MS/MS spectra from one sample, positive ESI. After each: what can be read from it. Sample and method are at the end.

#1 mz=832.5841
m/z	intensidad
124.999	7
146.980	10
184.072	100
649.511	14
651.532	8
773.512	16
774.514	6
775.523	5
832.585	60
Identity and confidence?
Tentative composition C46H84NNaO8P+. Retention time: 10.9 min.

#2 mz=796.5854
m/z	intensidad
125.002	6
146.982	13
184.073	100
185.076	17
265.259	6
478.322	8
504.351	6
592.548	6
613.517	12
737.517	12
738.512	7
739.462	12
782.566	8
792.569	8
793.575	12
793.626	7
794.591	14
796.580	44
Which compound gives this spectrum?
Tentative composition C45H83NO8P+. Retention time: 11.4 min.

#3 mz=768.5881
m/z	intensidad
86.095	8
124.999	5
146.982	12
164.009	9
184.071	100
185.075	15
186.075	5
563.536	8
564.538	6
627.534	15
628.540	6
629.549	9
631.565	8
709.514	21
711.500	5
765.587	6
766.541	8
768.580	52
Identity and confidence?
Tentatively the lipid PC O-36:4 (C44H82NO7P, [M+H]+). A better scan would help confirm this. Retention time: 11.7 min.

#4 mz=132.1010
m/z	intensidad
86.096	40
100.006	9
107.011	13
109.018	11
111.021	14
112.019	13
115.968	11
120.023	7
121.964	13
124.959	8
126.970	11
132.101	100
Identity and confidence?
C6H14NO2+; most likely C6H13NO2 as [M+H]+. No structure assigned. Retention time: 11.5 min.

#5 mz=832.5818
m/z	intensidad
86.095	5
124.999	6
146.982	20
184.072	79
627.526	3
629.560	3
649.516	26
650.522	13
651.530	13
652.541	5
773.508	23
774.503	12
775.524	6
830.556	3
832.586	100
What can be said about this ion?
Precursor loses C3H9N to 773.508. Fragments with one fitting formula: 86.095 C5H12N+. Retention time: 11.0 min.

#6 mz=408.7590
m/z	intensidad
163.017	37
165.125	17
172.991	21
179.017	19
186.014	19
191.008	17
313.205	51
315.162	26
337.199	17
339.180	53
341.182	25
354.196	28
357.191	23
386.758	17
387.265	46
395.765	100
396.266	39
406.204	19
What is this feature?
No confident match or formula. Retention time: 11.1 min.

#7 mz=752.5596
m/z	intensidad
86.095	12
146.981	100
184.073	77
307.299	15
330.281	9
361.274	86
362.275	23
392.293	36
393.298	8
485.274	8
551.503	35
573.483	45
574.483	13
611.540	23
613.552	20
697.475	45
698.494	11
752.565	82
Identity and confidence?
Precursor loses C2H8NO4P to 611.540. Fragments with one fitting formula: 86.095 C5H12N+. Retention time: 11.6 min.

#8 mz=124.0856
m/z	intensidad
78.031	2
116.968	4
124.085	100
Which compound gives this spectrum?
Tentative composition C6H10N3+. A better scan would help confirm this. Retention time: 11.4 min.

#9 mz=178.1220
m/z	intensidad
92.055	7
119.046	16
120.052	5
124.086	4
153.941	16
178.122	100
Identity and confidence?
Tentative composition C11H16NO+. Retention time: 10.9 min.

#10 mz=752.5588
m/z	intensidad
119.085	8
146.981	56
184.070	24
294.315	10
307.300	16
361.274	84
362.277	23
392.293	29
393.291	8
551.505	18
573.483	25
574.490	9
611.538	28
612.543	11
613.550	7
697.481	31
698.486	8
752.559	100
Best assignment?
Tentative composition C43H79NO7P+. Retention time: 11.7 min.

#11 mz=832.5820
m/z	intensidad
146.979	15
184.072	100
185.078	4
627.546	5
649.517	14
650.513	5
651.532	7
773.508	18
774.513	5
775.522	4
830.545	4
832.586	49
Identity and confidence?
Tentative composition C46H84NNaO8P+. Retention time: 10.9 min.

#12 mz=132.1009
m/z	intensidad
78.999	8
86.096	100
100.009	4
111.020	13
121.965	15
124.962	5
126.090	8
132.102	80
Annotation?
C6H14NO2+; most likely C6H13NO2 as [M+H]+. No structure assigned. A better scan would help confirm this. Retention time: 11.5 min.
Possible structures for C6H13NO2 [M+H]+ (probability): Leucine, CC(C)CC(N)C(=O)O (0.45) | Isoleucine, CCC(C)C(N)C(=O)O (0.09) | something else (0.46)

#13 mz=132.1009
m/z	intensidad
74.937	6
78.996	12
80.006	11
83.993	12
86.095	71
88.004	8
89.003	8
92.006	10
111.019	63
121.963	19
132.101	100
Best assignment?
Ion formula C6H14NO2+; adduct and structure open. A better scan would help confirm this. Retention time: 10.9 min.

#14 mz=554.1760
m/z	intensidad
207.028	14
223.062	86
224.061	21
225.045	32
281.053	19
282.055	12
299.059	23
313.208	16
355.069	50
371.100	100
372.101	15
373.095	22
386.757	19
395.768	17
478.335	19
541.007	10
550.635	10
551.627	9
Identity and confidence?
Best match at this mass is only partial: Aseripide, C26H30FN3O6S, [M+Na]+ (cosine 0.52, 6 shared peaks). Retention time: 11.0 min.

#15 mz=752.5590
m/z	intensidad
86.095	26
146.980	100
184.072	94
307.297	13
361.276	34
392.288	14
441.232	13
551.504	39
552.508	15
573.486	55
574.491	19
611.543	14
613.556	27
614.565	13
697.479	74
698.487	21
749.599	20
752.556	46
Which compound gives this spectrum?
Fragments: 613.556 C41H73O3+, 573.486 C37H65O4+, 184.072 C5H15NO4P+. Tentative composition C43H79NO7P+. Retention time: 11.5 min.

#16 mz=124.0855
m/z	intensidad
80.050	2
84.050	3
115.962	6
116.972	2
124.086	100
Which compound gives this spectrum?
Tentative composition C6H10N3+. A better scan would help confirm this. Retention time: 11.3 min.

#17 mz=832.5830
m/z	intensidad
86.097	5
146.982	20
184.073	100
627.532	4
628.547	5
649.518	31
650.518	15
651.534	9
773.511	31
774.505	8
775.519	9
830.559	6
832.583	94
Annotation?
Main product ions: 774.505 C42H74NNaO8P+, 649.518 C43H69O4+, 146.982 C4H4O4P+, 86.097 C5H12N+. Tentative composition C46H84NNaO8P+. Likely class: Glycerophospholipids. Retention time: 11.0 min.

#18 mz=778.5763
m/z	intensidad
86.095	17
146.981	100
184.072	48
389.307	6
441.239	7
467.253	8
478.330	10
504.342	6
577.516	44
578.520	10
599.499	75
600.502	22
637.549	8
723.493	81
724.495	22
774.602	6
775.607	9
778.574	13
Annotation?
Tentative composition C45H81NO7P+. A better scan would help confirm this. Retention time: 11.3 min.

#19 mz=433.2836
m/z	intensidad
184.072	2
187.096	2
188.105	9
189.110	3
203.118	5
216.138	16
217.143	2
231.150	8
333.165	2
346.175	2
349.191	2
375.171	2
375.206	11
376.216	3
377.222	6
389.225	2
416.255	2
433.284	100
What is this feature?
[M+H]+ of C28H36N2O2, probably CCOc1ccc2c(c1)C(C)=CC(C)(C)N2c1cc(OCC)cc2c1NC(C)(C)C=C2C. Retention time: 11.4 min.
Possible structures for C28H36N2O2 [M+H]+ (probability): CCOc1ccc2c(c1)C(C)=CC(C)(C)N2c1cc(OCC)cc2c1NC(C)(C)C=C2C (0.70) | something else (0.30)

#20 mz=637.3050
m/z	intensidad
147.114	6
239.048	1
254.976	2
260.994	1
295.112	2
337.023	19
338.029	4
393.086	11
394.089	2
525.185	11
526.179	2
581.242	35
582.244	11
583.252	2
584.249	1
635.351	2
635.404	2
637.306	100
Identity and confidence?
Tentative composition C33H51O8P2+. Retention time: 10.8 min.
Possible structures for C33H50O8P2 [M+H]+ (probability): CC(C)(C)c1ccc(OP2(=O)OCC3(CO2)COP(=O)(Oc2ccc(C(C)(C)C)cc2C(C)(C)C)OC3)c(C(C)(C)C)c1 (0.40) | something else (0.60)

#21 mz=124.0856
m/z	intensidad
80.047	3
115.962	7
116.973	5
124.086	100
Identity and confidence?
Ion formula C6H10N3+; adduct and structure open. A better scan would help confirm this. Retention time: 10.8 min.

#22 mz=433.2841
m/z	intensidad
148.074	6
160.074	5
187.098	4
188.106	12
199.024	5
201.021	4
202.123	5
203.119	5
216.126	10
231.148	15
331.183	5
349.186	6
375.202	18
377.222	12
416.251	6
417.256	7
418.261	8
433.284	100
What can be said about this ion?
[M+H]+ of C28H36N2O2, probably CCOc1ccc2c(c1)C(C)=CC(C)(C)N2c1cc(OCC)cc2c1NC(C)(C)C=C2C. A better scan would help confirm this. Retention time: 11.4 min.
Possible structures for C28H36N2O2 [M+H]+ (probability): CCOc1ccc2c(c1)C(C)=CC(C)(C)N2c1cc(OCC)cc2c1NC(C)(C)C=C2C (0.74) | something else (0.26)

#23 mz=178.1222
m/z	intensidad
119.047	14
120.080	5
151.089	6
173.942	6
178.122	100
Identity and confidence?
Ion formula C11H16NO+; adduct and structure open. A better scan would help confirm this. Retention time: 11.5 min.

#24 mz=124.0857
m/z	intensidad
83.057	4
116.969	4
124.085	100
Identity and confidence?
Tentative composition C6H10N3+. A better scan would help confirm this. Retention time: 11.4 min.

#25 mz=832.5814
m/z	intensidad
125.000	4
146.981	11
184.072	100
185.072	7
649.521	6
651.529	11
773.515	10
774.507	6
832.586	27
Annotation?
Tentative composition C46H84NNaO8P+. Likely class: Glycerophospholipids. Retention time: 10.9 min.

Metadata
Organism or sample type: Mus musculus
Mass spectrometer: maXis
Run details: health: autism spectrum disorder model
Title: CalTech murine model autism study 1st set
